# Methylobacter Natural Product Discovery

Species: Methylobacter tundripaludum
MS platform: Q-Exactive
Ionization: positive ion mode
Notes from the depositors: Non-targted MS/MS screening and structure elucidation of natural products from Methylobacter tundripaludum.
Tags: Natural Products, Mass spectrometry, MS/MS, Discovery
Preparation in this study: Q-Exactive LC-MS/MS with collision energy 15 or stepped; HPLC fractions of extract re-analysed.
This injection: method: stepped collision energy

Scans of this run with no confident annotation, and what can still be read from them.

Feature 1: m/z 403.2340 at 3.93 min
SMALL PEAKS (0-10%): m/z 385.276; 385.237; 311.164; 273.122; 242.093 [C13H12N3O2+]; 240.077; 149.096 [C10H13O+]; 143.082 [C6H11N2O2+]; 121.101 [C9H13+]; 119.086 [C9H11+]; 109.101; 105.070; 93.070 [C7H9+]
MID-SIZE PEAKS (10-30%): m/z 245.128 [C14H17N2O2+]; 239.139 [C12H19N2O3+]; 130.065 [C9H8N+]; 86.097 [C5H12N+]
BIG PEAKS (30-100%): m/z 403.232 [precursor]; 386.208 [C21H28N3O4+]; 358.213 [C20H28N3O3+]; 211.144 [C11H19N2O2+]; 120.081 [C8H10N+]
-> Best ion formula, uncertain: C21H31N4O4+. Confidence 0.60.

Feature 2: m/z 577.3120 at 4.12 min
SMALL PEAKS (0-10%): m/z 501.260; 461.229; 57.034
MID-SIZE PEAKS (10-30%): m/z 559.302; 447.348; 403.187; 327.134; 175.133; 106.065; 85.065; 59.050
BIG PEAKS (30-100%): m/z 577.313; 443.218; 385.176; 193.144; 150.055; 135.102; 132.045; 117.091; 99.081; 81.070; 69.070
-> Mass differences fit H2O to 559.302. Tentative formulas, best first: C30H45N2O9+, score 0.60. If right, neutral C30H44N2O9, [M+H]+. Under C30H45N2O9+: main product ions: 559.302 C30H43N2O8+, 501.260 C27H37N2O7+, 461.229 C24H33N2O7+, 443.218 C24H31N2O6+, 403.187 C21H27N2O6+, 385.176 C21H25N2O5+, 327.134 C18H19N2O4+, 193.144 C9H21O4+, 175.133 C9H19O3+, 150.055 C8H8NO2+, 135.102 C6H15O3+, 132.045 C8H6NO+, 117.091 C6H13O2+, 106.065 C7H8N+, 99.081 C6H11O+, 85.065 C5H9O+, 81.070 C6H9+, 69.070 C5H9+, 59.050 C3H7O+, 57.034 C3H5O+. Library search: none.

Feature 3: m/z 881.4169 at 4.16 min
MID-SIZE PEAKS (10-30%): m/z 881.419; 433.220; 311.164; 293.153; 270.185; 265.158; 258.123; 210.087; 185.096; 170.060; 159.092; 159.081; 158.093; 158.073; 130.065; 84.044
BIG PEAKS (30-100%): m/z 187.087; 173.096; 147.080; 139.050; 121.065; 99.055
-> Small ions: 159.092 C10H11N2+, 139.050 C6H7N2O2+, 130.065 C9H8N+, 121.065 C8H9O+, 99.055 C4H7N2O+, 84.044 C4H6NO+. Formula: undetermined. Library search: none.

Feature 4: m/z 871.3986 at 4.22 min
SMALL PEAKS (0-10%): m/z 871.397 [precursor]; 790.998; 660.918; 629.974; 488.228; 298.179; 241.188 [C9H21N8+]; 198.087 [C8H12N3O3+]; 170.060 [C11H8NO+]; 140.068; 120.943
MID-SIZE PEAKS (10-30%): m/z 291.137; 258.123 [C14H16N3O2+]; 173.096 [C12H13O+]; 159.092 [C10H11N2+]; 147.080 [C10H11O+]; 139.050 [C6H7N2O2+]; 130.065 [C9H8N+]
BIG PEAKS (30-100%): m/z 210.087 [C9H12N3O3+]; 187.087 [C11H11N2O+]; 121.065 [C8H9O+]; 99.055 [C4H7N2O+]
-> Likely formula C44H54N8O11 ([M+H]+, ion C44H55N8O11+). This scan alone may not settle the call. Confidence 0.82.

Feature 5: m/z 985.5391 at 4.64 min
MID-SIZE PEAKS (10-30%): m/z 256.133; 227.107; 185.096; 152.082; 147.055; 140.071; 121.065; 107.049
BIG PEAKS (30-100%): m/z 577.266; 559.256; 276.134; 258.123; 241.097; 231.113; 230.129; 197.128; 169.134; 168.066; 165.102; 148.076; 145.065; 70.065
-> Small ions: 168.066 C8H10NO3+, 165.102 C9H13N2O+, 152.082 C7H10N3O+, 140.071 C7H10NO2+, 107.049 C7H7O+, 70.065 C4H8N+. Formula: undetermined. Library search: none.

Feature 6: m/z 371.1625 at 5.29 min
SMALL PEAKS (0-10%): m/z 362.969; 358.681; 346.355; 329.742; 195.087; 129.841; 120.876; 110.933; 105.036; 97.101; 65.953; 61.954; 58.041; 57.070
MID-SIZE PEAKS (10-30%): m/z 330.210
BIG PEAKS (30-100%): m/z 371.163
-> Small ions: 97.101 C7H13+, 57.070 C4H9+. Formula: undetermined. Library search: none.
